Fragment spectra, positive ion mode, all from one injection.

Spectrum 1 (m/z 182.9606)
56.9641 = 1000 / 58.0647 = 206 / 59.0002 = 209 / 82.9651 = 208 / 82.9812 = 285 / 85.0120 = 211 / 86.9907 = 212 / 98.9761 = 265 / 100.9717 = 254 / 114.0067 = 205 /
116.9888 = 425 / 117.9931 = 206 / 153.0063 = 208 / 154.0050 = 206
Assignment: Reads as inorganic or metal-containing ion. This scan alone may not settle the call. Retention time: 120 s.

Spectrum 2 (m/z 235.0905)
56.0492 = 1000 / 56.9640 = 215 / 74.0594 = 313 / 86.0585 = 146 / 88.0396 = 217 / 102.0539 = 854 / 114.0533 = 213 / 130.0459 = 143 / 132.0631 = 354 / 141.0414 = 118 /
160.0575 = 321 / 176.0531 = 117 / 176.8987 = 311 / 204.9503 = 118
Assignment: Likely formula C8H14N2O6 ([M+H]+, ion C8H15N2O6+). Likely class: Carboxylic acids and derivatives. Retention time: 125 s.
Assigned peaks: 56.0492 C3H6N+ (loss of C5H9NO6) | 74.0594 C3H8NO+ (loss of C5H7NO5) | 86.0585 C4H8NO+ (loss of C4H7NO5) | 88.0396 C3H6NO2+ (loss of C5H9NO4) | 102.0539 C4H8NO2+ (loss of C4H7NO4) | 114.0533 C5H8NO2+ (loss of C3H7NO4) | 141.0414 C6H7NO3+• | 176.0531 C6H10NO5+ (loss of C2H5NO)
Structure candidates for C8H14N2O6 [M+H]+, most likely first: Ethylenediaminetriacetic acid, O=C(O)CNCCN(CC(=O)O)CC(=O)O (38%) | none of these (62%)

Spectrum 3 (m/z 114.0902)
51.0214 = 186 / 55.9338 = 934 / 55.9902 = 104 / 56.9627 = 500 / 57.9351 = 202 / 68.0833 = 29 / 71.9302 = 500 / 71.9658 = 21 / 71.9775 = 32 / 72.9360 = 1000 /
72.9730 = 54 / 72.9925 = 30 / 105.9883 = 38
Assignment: Reads as inorganic or metal-containing ion. Retention time: 137 s.

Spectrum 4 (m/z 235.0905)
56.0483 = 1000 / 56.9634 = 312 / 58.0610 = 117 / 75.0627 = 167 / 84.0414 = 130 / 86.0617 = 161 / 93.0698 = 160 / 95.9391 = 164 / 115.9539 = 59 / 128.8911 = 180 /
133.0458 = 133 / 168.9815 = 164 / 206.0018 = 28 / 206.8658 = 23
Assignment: Composition C8H15N2O6+; not identified further. This scan alone may not settle the call. Retention time: 130 s.

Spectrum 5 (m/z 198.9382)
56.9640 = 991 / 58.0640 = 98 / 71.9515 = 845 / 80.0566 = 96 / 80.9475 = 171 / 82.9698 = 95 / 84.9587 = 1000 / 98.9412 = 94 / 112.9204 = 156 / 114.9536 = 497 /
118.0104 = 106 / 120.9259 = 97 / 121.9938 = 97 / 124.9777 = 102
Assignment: Reads as inorganic or metal-containing ion. Retention time: 110 s.

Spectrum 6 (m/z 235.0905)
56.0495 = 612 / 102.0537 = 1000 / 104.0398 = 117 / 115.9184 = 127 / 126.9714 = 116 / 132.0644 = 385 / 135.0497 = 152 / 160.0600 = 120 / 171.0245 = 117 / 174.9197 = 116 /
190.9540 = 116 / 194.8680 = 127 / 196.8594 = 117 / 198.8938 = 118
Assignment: Likely formula C8H14N2O6 ([M+H]+, ion C8H15N2O6+). Retention time: 129 s.

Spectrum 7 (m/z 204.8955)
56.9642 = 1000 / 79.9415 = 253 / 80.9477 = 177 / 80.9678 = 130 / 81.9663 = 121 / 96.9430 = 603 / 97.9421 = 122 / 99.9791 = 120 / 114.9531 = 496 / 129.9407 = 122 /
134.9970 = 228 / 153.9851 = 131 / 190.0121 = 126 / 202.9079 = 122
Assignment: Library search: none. No confident formula. Retention time: 122 s.

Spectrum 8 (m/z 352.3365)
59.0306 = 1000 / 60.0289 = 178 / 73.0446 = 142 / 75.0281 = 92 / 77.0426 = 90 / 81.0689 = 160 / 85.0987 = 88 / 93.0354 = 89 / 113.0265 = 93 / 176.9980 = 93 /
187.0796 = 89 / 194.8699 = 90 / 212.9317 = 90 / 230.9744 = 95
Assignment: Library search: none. No confident formula. Fragments with one fitting formula: 81.0689 C6H9+. Retention time: 133 s.

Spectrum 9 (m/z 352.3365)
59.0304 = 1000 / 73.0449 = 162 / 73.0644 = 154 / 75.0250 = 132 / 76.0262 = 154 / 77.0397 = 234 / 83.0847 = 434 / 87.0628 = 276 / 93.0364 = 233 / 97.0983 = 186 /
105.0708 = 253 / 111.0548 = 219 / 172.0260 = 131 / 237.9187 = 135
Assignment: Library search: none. No confident formula. Fragments with one fitting formula: 111.0548 C5H7N2O+, 83.0847 C6H11+. Retention time: 137 s.

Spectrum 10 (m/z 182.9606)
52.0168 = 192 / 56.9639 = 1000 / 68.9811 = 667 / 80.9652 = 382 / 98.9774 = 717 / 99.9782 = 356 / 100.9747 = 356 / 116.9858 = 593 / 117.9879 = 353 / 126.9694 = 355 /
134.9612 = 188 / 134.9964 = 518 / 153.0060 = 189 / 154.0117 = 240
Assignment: Reads as inorganic or metal-containing ion. This scan alone may not settle the call. Retention time: 111 s.

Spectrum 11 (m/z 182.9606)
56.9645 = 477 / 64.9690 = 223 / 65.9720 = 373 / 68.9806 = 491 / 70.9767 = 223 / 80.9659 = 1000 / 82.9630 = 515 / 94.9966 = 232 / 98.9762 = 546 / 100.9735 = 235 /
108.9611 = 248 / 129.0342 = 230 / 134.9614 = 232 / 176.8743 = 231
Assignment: Reads as inorganic or metal-containing ion. This scan alone may not settle the call. Retention time: 115 s.

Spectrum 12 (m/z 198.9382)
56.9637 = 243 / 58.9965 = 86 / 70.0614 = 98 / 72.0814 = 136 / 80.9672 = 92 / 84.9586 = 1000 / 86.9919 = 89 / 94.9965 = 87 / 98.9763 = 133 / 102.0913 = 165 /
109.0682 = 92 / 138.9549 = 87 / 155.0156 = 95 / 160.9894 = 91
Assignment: Reads as inorganic or metal-containing ion. This scan alone may not settle the call. Retention time: 118 s.

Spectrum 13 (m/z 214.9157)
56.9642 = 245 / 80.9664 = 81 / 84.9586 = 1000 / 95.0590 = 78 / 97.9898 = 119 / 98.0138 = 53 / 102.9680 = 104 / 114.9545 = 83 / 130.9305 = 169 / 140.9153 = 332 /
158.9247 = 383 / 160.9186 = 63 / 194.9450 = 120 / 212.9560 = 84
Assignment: Reads as inorganic or metal-containing ion. This scan alone may not settle the call. Retention time: 111 s.

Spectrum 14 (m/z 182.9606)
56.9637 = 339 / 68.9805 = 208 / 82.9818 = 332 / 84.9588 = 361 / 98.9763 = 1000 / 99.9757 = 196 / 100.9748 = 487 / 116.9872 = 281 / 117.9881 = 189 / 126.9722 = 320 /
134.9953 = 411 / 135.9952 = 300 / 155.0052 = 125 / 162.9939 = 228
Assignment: Reads as inorganic or metal-containing ion. This scan alone may not settle the call. Retention time: 114 s.

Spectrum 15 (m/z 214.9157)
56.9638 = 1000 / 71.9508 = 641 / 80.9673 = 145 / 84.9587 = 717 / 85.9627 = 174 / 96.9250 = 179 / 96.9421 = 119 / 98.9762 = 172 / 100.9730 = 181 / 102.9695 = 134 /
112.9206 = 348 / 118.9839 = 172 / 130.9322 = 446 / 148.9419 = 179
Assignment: Reads as inorganic or metal-containing ion. Retention time: 112 s.

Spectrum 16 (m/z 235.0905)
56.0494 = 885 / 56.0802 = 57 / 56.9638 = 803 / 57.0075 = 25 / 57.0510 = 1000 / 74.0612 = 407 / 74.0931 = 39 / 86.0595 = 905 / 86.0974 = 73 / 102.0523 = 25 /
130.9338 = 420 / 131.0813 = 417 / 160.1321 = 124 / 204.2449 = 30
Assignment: Best ion formula, uncertain: C8H15N2O6+. Retention time: 141 s.

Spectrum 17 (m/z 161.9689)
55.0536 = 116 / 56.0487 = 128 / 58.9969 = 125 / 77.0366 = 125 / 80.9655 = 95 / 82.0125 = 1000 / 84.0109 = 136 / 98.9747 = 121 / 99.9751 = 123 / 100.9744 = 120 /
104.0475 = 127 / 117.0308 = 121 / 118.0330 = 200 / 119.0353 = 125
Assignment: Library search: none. No confident formula. Neutral losses: SO3 to 82.0125. Retention time: 130 s.

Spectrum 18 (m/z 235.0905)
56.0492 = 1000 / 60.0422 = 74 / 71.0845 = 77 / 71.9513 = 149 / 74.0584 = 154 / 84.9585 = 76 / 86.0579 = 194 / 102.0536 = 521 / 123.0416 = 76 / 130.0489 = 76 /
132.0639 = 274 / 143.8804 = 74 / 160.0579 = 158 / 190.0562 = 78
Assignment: [M+H]+ of C8H14N2O6, probably Ethylenediaminetriacetic acid, O=C(O)CNCCN(CC(=O)O)CC(=O)O. Likely class: Carboxylic acids and derivatives. Retention time: 141 s.
Assigned peaks: 56.0492 C3H6N+ (loss of C5H9NO6) | 71.0845 C5H11+ (loss of C3H4N2O6) | 74.0584 C3H8NO+ (loss of C5H7NO5) | 102.0536 C4H8NO2+ (loss of C4H7NO4) | 130.0489 C5H8NO3+ (loss of C3H7NO3) | 132.0639 C5H10NO3+ (loss of C3H5NO3)
Structure candidates for C8H14N2O6 [M+H]+, most likely first: Ethylenediaminetriacetic acid, O=C(O)CNCCN(CC(=O)O)CC(=O)O (79%) | none of these (21%)

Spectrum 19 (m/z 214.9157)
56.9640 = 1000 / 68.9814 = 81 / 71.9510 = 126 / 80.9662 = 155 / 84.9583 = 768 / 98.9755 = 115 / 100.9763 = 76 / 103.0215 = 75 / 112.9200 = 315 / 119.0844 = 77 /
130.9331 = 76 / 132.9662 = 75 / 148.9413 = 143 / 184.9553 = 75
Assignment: Reads as inorganic or metal-containing ion. This scan alone may not settle the call. Retention time: 116 s.

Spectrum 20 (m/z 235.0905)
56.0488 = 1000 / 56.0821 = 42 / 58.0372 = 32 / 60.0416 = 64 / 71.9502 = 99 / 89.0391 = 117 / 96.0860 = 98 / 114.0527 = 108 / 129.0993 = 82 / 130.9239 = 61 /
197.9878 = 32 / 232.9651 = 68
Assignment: Tentatively Ethylenediaminetriacetic acid, O=C(O)CNCCN(CC(=O)O)CC(=O)O (C8H14N2O6, [M+H]+). Retention time: 135 s.
Assigned peaks: 56.0488 C3H6N+ (loss of C5H9NO6)
Structure candidates for C8H14N2O6 [M+H]+, most likely first: Ethylenediaminetriacetic acid, O=C(O)CNCCN(CC(=O)O)CC(=O)O (50%) | none of these (50%)

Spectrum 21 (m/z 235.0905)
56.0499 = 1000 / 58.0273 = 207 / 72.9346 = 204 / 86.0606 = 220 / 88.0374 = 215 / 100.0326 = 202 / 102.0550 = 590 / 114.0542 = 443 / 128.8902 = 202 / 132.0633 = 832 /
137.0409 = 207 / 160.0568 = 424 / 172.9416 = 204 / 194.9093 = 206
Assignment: Composition C8H15N2O6+; not identified further. This scan alone may not settle the call. Retention time: 135 s.

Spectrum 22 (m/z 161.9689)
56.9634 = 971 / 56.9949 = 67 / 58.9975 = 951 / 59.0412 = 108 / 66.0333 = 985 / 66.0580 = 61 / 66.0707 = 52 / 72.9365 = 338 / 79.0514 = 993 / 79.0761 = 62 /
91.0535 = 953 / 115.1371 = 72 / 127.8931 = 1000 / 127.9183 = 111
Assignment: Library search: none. No confident formula. Retention time: 131 s.

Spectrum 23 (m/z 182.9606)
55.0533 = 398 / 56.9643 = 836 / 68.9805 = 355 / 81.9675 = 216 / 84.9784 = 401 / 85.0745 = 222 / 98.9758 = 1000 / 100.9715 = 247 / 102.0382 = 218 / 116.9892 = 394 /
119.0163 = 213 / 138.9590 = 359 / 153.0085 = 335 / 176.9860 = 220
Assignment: Reads as inorganic or metal-containing ion. This scan alone may not settle the call. Retention time: 119 s.

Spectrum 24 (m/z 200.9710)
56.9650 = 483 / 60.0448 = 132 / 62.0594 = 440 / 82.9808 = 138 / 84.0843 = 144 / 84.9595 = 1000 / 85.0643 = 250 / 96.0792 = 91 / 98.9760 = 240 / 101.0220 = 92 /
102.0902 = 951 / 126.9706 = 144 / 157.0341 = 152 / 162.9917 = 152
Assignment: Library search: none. No confident formula. Neutral losses: C2H2O3 to 126.9706. Retention time: 107 s.

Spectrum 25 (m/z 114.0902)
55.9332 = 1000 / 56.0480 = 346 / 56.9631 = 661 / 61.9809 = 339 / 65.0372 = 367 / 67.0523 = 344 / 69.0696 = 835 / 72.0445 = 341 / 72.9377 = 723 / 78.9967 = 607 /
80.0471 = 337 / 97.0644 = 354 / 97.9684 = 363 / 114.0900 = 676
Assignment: Likely formula C6H11NO ([M+H]+, ion C6H12NO+). Much of the strong signal is not assigned to this ion. Retention time: 136 s.

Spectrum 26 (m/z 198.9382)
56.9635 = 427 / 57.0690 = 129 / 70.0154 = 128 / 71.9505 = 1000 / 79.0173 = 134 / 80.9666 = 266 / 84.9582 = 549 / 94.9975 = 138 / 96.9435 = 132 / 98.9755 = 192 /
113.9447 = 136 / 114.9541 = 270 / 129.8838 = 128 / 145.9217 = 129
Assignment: Reads as inorganic or metal-containing ion. This scan alone may not settle the call. Retention time: 119 s.

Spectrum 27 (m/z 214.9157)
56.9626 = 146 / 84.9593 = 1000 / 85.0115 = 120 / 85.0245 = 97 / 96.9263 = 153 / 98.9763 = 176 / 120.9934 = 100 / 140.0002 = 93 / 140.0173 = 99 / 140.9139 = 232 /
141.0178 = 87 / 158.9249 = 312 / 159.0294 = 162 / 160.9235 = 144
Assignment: Reads as inorganic or metal-containing ion. This scan alone may not settle the call. Retention time: 115 s.

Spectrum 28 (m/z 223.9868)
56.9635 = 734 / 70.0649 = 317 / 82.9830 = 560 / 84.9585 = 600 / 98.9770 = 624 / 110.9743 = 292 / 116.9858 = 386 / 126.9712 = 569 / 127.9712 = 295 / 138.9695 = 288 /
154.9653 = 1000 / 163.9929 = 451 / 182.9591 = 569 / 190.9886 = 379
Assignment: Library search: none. No confident formula. Retention time: 108 s.

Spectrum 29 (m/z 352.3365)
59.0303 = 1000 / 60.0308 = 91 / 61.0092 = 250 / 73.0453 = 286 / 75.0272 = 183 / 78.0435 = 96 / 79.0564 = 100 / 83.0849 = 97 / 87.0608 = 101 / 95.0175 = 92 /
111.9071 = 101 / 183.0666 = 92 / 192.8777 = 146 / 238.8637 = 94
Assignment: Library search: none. No confident formula. Fragments with one fitting formula: 83.0849 C6H11+. Retention time: 138 s.

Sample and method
Organism: Brachypodium distachyon and Pseudomonas fluorescens
Acquired on: 6520 Quadrupole Time-of-Flight LC/MS
Material: plant growth solution
Strain: Bd21 and SBW25
Dataset: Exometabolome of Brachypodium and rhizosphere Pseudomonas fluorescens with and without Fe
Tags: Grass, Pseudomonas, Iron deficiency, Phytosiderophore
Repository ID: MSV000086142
